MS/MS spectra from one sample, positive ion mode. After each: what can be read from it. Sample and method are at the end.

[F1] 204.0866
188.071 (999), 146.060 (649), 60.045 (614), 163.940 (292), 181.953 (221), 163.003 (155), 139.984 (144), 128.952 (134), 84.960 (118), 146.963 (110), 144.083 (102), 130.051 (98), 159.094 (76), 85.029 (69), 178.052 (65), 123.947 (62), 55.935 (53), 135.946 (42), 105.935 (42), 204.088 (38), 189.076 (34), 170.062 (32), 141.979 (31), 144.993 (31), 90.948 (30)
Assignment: Ion formula probably C8H14NO5+. The call may need more than this one scan. Much of the strong signal is not assigned to this ion. Observed at 71 s.

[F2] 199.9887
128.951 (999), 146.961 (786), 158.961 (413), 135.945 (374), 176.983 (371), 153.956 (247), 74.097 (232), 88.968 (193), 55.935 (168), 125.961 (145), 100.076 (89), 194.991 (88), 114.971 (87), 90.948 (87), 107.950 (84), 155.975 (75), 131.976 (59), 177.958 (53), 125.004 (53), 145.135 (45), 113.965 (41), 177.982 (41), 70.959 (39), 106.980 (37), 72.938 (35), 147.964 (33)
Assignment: Reads as inorganic or metal-containing ion. (p = 0.80). Observed at 71 s.

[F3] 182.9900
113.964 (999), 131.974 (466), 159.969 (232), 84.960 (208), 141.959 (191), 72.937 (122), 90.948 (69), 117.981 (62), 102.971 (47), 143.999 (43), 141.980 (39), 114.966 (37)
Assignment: Reads as inorganic or metal-containing ion. (p = 0.80). Observed at 71 s.

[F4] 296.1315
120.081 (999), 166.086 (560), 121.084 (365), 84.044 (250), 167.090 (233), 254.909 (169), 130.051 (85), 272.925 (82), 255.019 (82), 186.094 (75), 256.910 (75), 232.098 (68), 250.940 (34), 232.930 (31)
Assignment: Low-mass fragments fit 120.081 C8H10N+, 84.044 C4H6NO+. Observed at 72 s.

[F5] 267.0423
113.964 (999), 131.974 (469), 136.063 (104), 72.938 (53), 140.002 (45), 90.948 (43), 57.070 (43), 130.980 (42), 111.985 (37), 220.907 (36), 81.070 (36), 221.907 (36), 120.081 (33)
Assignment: Probably not a sample metabolite as such: iron adduct ion, FeC10H15N2O3+. (p = 0.51). Observed at 74 s.

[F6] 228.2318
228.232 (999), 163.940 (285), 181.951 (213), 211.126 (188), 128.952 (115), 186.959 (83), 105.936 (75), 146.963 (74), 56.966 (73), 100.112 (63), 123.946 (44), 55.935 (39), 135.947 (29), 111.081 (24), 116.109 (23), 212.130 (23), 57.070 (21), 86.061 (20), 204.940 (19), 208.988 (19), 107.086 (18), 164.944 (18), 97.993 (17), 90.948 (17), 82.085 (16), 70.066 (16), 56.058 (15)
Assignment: Reads as inorganic or metal-containing ion. This scan alone may not settle the call. (p = 0.78). Observed at 74 s.

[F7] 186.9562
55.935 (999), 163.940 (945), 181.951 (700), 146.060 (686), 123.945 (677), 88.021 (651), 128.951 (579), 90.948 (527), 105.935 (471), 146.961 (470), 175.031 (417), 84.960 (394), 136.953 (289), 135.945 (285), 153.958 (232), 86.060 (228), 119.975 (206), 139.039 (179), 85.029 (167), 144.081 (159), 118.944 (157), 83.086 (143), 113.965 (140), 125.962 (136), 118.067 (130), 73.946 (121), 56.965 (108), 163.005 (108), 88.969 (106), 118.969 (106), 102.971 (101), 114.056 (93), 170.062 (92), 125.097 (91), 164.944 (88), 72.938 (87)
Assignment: Reads as inorganic or metal-containing ion. (p = 0.80). Observed at 75 s.

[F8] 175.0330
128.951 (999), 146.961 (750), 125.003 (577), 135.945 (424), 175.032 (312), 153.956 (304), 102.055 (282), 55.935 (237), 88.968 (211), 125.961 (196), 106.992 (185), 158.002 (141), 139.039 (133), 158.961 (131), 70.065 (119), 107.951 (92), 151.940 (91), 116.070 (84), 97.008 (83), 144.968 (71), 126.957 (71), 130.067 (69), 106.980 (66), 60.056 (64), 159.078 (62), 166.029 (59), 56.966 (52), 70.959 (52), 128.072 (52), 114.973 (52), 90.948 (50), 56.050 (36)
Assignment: Unknown. Observed at 77 s.

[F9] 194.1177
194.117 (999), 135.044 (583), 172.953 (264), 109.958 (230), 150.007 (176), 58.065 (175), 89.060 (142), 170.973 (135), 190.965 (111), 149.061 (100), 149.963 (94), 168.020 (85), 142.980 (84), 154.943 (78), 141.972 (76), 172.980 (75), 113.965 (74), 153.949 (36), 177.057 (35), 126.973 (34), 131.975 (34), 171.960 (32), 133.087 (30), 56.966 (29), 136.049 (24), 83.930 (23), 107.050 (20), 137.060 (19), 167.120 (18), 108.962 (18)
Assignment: Ion formula probably C11H16NO2+. Observed at 77 s.

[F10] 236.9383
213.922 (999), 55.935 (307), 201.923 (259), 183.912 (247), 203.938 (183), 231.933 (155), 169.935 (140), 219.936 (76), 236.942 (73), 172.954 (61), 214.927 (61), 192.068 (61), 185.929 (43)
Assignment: Reads as inorganic or metal-containing ion. (p = 0.80). Observed at 79 s.

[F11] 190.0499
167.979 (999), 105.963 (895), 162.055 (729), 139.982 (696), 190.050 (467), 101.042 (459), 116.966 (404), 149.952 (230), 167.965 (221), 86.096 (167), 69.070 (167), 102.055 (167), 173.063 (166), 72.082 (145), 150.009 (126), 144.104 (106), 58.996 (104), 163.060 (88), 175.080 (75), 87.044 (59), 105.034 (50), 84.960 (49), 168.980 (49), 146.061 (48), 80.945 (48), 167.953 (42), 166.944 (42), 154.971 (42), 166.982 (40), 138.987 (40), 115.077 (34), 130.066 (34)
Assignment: Composition C10H8NO3+; not identified further. This scan alone may not settle the call. Much of the strong signal is not assigned to this ion. Observed at 79 s.

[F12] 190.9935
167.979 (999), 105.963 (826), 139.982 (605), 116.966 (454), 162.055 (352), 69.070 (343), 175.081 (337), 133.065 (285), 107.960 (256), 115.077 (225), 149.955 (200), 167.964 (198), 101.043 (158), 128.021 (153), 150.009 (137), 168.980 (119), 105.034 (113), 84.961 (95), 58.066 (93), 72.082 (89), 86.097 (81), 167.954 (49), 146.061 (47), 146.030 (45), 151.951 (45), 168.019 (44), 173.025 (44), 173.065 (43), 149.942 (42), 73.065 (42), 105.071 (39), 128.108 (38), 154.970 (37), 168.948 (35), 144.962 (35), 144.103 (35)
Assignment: Reads as inorganic or metal-containing ion. This scan alone may not settle the call. (p = 0.78). Observed at 81 s.

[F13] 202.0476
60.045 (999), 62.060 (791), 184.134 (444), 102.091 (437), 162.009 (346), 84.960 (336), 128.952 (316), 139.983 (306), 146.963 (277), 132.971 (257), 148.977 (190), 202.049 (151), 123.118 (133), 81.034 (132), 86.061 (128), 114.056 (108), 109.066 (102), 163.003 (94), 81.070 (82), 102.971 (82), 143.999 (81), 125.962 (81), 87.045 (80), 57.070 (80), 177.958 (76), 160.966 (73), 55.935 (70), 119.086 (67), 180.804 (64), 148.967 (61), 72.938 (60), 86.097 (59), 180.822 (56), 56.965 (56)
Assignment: Ion formula probably C9H9NNaO3+. Another ion of the same compound would help confirm this. Observed at 81 s.

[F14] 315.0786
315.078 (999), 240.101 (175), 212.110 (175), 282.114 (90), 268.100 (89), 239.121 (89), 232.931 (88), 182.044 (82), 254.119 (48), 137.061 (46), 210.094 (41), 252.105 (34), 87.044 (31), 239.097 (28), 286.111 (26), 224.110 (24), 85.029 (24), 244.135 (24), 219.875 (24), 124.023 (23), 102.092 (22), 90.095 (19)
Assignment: Ion formula probably C10H16N2NaO8+. This scan alone may not settle the call. Observed at 82 s.

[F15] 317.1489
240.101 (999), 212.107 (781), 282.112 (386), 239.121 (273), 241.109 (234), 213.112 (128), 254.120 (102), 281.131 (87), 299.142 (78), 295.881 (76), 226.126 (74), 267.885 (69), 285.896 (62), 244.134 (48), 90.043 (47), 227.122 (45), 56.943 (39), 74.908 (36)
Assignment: Ion formula probably C17H21N2O4+. (p = 0.66). Observed at 83 s.
Assigned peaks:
- 282.112 C17H16NO3+ (loss of H2O + NH3)
- 244.134 C15H18NO2+ (loss of C2H3NO2)
- 241.109 C15H15NO2+•
- 240.101 C15H14NO2+ (loss of C2H7NO2)
- 212.107 C14H14NO+ (loss of C3H7NO3)

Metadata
Source: Homo sapiens
Acquired on: Q Exactive
Study design: Untargeted metabolomics of human plasma and stool samples to study the effect of sleep and circadian disruption. Runs include plasma and stool samples plus solvent blanks, methanol QC and standard mix runs.
Preparation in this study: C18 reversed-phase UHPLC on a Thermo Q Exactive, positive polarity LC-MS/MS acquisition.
Material: blood plasma
Method: C18 RP-UHPLC, positive mode, Q Exactive
Dataset: ONR HumanStudy
